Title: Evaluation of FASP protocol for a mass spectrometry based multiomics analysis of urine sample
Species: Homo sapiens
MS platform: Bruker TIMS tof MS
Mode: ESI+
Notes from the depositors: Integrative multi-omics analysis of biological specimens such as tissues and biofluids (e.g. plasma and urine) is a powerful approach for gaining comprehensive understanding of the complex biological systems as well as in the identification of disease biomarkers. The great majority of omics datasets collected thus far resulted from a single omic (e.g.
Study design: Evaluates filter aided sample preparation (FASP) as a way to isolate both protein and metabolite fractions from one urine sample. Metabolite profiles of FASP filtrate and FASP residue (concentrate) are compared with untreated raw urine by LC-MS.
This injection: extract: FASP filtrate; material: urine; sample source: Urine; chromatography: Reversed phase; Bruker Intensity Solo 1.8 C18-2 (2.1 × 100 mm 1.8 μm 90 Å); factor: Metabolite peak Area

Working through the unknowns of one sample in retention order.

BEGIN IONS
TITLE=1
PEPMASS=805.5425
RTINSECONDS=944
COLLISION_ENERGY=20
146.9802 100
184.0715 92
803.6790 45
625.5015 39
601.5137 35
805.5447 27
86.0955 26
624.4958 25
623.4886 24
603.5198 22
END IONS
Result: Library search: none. No formula scored well. By mass alone: 86.0955 C5H12N+.

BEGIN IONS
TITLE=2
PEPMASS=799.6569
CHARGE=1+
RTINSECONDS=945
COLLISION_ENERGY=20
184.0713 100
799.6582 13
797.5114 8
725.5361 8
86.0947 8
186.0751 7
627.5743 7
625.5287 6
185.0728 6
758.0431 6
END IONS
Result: A weak lead: SM 41:2;O2, C46H91N2O6P, [M+H]+. Estimated probability 0.58.
Fragment ions: 86.0947: C5H12N+ | 184.0713: C5H15NO4P+ | 799.6582: precursor

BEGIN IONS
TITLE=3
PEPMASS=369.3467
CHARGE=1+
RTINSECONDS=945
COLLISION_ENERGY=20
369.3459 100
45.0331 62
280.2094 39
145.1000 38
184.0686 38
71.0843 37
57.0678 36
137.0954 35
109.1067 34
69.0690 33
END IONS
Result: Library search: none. No formula scored well. By mass alone: 71.0843 C5H11+, 69.0690 C5H9+, 57.0678 C4H9+, 45.0331 C2H5O+.

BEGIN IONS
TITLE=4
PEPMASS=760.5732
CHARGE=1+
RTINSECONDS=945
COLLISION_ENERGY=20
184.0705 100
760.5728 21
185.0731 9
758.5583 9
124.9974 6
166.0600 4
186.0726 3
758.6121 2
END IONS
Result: Ion C42H83NO8P+, likely [M+H]+ of C42H82NO8P; structure open. Class: Glycerophospholipids. This scan alone may not settle the call. Estimated probability 0.86.
Fragment ions: 124.9974: C2H6O4P+ | 184.0705: C5H15NO4P+ | 760.5728: precursor

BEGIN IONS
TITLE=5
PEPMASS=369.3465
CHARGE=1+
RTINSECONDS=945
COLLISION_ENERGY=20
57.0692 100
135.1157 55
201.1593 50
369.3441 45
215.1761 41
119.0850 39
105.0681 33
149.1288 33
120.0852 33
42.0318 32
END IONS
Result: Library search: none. Formula candidates: C22H45N2O2+ (72% of fragment height). By mass alone: 57.0692 C4H9+, 42.0318 C2H4N+.

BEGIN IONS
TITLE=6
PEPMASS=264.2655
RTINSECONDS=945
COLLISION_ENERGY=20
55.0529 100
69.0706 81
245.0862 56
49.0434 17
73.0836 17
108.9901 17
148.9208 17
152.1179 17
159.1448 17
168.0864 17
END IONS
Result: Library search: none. No formula scored well. By mass alone: 55.0529 C4H7+.

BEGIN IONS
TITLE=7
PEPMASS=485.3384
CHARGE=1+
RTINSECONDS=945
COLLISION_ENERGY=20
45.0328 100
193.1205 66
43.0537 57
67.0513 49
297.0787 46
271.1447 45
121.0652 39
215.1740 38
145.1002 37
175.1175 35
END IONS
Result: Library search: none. Formula candidates: C26H49N2O4S+ (72% of fragment height). By mass alone: 45.0328 C2H5O+, 43.0537 C3H7+.

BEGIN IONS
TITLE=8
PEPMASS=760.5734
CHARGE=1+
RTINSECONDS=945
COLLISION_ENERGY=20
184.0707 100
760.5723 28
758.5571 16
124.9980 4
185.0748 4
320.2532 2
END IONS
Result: Ion C42H83NO8P+, likely [M+H]+ of C42H82NO8P; structure open. Class: Glycerophospholipids. This scan alone may not settle the call. Estimated probability 0.84.
Fragment ions: 124.9980: C2H6O4P+ | 184.0707: C5H15NO4P+ | 760.5723: precursor

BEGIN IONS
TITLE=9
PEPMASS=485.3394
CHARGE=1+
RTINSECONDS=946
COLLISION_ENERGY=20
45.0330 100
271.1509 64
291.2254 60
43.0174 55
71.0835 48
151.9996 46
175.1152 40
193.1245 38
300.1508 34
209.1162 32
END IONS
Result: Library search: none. No formula scored well. By mass alone: 71.0835 C5H11+, 45.0330 C2H5O+, 43.0174 C2H3O+.

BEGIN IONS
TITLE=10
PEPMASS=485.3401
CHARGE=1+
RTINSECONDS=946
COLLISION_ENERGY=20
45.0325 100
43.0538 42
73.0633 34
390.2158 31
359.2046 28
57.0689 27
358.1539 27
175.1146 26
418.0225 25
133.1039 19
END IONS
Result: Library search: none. No formula scored well. By mass alone: 57.0689 C4H9+, 45.0325 C2H5O+, 43.0538 C3H7+.

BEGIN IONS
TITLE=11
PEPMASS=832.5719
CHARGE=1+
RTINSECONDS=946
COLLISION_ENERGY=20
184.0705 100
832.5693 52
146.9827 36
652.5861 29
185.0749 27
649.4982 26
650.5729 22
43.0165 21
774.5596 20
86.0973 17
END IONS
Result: Best ion formula, uncertain: C46H84NNaO8P+. This scan alone may not settle the call. Estimated probability 0.72.
Fragment ions: 43.0165: C2H3O+ | 86.0973: C5H12N+ | 832.5693: precursor

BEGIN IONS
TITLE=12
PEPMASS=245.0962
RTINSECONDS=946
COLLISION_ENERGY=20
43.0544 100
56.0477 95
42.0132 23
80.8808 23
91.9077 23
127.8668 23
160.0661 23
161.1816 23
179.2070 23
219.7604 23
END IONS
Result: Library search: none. No formula scored well. By mass alone: 56.0477 C3H6N+, 43.0544 C3H7+.

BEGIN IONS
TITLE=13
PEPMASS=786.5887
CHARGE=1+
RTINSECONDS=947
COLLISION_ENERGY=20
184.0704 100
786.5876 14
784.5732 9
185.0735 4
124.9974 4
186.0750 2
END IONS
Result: The ion is C44H85NO8P+. This scan alone may not settle the call. Estimated probability 0.94.
Fragment ions: 184.0704: C5H15NO4P+ | 786.5876: precursor

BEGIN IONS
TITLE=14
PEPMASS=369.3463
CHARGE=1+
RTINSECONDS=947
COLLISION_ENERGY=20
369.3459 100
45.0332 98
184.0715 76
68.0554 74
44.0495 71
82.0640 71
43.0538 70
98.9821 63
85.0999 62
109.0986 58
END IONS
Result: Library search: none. No formula scored well. By mass alone: 85.0999 C6H13+, 45.0332 C2H5O+, 44.0495 C2H6N+, 43.0538 C3H7+.

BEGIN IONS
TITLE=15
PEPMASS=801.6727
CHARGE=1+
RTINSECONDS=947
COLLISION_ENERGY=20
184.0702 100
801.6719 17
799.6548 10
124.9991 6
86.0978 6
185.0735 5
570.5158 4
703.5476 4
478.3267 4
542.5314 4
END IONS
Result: A weak lead: SM 41:2;O2, C46H91N2O6P, [M+H]+. What was isolated is the M+2 isotope of that ion. Estimated probability 0.68.

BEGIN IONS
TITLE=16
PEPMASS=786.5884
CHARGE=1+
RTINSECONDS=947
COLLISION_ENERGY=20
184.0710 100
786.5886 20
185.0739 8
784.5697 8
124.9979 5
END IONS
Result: Best ion formula, uncertain: C44H85NO8P+. This scan alone may not settle the call. Estimated probability 0.85.
Fragment ions: 124.9979: C2H6O4P+ | 184.0710: C5H15NO4P+ | 786.5886: precursor

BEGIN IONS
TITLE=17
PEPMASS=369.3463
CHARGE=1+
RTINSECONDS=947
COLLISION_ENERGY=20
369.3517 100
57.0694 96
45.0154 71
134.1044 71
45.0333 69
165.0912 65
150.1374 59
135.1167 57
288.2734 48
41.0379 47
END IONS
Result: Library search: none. No formula scored well. By mass alone: 135.1167 C10H15+, 57.0694 C4H9+, 45.0333 C2H5O+, 41.0379 C3H5+.

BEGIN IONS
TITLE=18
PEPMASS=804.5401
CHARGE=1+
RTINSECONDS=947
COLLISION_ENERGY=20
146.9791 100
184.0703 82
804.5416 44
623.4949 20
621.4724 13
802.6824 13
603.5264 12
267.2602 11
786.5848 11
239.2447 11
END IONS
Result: Best ion formula, uncertain: C46H79NO8P+. This scan alone may not settle the call.

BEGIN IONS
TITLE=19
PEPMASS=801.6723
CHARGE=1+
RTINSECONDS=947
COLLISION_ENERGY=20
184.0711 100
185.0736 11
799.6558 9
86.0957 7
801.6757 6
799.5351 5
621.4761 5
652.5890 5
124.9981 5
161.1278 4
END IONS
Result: A weak lead: SM 41:2;O2, C46H91N2O6P, [M+H]+. What was isolated is the M+2 isotope of that ion. Estimated probability 0.65.

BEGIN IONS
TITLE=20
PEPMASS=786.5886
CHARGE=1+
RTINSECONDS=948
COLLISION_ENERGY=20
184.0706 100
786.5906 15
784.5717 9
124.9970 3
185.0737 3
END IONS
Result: Best ion formula, uncertain: C44H85NO8P+. Class: Glycerophospholipids. This scan alone may not settle the call. Estimated probability 0.89.
Fragment ions: 184.0706: C5H15NO4P+ | 786.5906: precursor

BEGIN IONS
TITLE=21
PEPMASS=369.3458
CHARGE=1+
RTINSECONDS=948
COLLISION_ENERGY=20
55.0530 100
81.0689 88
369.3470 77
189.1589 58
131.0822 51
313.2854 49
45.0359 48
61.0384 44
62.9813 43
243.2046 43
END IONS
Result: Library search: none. Formula candidates: C22H45N2O2+ (63% of fragment height). Mass differences fit C4H8 to 313.2854. By mass alone: 55.0530 C4H7+.

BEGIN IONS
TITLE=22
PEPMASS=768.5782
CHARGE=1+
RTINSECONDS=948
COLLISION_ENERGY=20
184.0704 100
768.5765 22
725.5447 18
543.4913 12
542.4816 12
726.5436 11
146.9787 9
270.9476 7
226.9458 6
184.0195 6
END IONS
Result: Best ion formula, uncertain: C44H83NO7P+. This scan alone may not settle the call. Estimated probability 0.83.
Fragment ions: 184.0704: C5H15NO4P+ | 725.5447: C42H78O7P+ loss of C2H5N | 726.5436: C41H77NO7P+ loss of C3H6

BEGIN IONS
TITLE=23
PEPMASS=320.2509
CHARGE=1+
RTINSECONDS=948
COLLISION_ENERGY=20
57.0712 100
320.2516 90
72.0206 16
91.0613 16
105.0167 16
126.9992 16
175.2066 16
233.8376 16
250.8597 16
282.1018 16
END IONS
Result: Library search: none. No formula scored well. By mass alone: 105.0167 C3H5O4+, 57.0712 C4H9+.

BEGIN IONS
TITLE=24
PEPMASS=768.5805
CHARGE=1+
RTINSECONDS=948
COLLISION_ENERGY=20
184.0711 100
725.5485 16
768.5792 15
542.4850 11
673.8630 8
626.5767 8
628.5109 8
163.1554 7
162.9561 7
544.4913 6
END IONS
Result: Probably PC O-36:4, C44H82NO7P, as [M+H]+. This scan alone may not settle the call. Estimated probability 0.70.
Fragment ions: 184.0711: C5H15NO4P+ | 725.5485: C42H78O7P+ loss of C2H5N | 768.5792: precursor

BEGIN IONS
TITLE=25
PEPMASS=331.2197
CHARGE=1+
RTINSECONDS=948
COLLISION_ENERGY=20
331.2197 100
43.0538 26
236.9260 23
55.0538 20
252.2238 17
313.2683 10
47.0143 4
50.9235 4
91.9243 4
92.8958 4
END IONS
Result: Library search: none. No formula scored well. By mass alone: 55.0538 C4H7+, 43.0538 C3H7+.

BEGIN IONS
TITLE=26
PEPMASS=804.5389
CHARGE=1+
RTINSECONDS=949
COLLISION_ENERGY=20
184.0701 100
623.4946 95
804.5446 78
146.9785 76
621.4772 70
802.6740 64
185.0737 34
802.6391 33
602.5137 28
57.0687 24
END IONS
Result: A weak lead: PC 38:7, C46H78NO8P, [M+H]+. This scan alone may not settle the call. Estimated probability 0.56.
Fragment ions: 57.0687: C4H9+ | 602.5137: C38H68NO4+ | 804.5446: precursor

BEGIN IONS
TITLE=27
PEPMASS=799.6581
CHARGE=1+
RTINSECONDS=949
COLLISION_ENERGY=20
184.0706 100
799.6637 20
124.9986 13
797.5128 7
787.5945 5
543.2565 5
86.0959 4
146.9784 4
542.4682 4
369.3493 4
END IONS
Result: Ion C46H92N2O6P+, likely [M+H]+ of C46H91N2O6P; structure open. Estimated probability 0.82.
Fragment ions: 86.0959: C5H12N+ | 184.0706: C5H15NO4P+ | 542.4682: C32H65NO3P+ | 799.6637: precursor

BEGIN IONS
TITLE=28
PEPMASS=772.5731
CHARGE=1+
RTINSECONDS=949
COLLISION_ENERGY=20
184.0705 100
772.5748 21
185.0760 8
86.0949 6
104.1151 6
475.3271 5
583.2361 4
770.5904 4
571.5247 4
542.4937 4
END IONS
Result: Ion C43H83NO8P+, likely [M+H]+ of C43H82NO8P; structure open. This scan alone may not settle the call. Estimated probability 0.86.
Fragment ions: 86.0949: C5H12N+ | 184.0705: C5H15NO4P+ | 772.5748: precursor

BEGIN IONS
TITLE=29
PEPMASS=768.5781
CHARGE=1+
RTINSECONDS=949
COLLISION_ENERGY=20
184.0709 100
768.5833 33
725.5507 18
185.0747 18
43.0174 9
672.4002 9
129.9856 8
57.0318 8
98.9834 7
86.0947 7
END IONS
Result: A weak lead: PC O-36:4, C44H82NO7P, [M+H]+. This scan alone may not settle the call. Estimated probability 0.68. The spectrum may be mixed.
Fragment ions: 43.0174: C2H3O+ | 57.0318: C3H5O+ | 86.0947: C5H12N+ | 98.9834: H4O4P+ | 184.0709: C5H15NO4P+ | 725.5507: C42H78O7P+ loss of C2H5N | 768.5833: precursor

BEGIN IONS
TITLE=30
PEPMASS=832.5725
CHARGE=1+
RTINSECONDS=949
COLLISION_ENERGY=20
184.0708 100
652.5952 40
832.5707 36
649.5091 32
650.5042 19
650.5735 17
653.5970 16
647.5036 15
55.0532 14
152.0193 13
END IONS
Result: Best ion formula, uncertain: C46H84NNaO8P+. This scan alone may not settle the call. Estimated probability 0.72.
Fragment ions: 55.0532: C4H7+ | 832.5707: precursor

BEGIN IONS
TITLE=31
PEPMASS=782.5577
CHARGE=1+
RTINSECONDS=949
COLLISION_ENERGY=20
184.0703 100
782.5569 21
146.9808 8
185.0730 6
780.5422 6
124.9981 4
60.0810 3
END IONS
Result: Best ion formula, uncertain: C44H81NO8P+. Estimated probability 0.70.
Fragment ions: 124.9981: C2H6O4P+ | 184.0703: C5H15NO4P+ | 782.5569: precursor

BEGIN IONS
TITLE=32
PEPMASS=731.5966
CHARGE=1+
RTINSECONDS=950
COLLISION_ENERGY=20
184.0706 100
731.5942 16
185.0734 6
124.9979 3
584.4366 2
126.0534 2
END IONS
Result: Best ion formula, uncertain: C41H84N2O6P+. This scan alone may not settle the call. Estimated probability 0.89.
Fragment ions: 184.0706: C5H15NO4P+ | 731.5942: precursor

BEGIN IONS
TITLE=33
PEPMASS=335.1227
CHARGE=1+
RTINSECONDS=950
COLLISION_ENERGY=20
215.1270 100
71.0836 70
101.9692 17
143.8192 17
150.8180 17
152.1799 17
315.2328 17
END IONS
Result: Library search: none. Formula candidates: C14H24O7P+ (47% of fragment height); C16H19N2O6+ (47% of fragment height); C16H24KO5+ (58% of fragment height). By mass alone: 71.0836 C5H11+.

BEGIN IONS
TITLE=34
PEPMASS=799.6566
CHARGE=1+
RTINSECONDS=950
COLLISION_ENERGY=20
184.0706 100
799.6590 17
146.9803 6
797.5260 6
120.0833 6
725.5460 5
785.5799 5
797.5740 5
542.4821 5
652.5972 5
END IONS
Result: Best ion formula, uncertain: C46H92N2O6P+. Estimated probability 0.65.
Fragment ions: 184.0706: C5H15NO4P+ | 799.6590: precursor
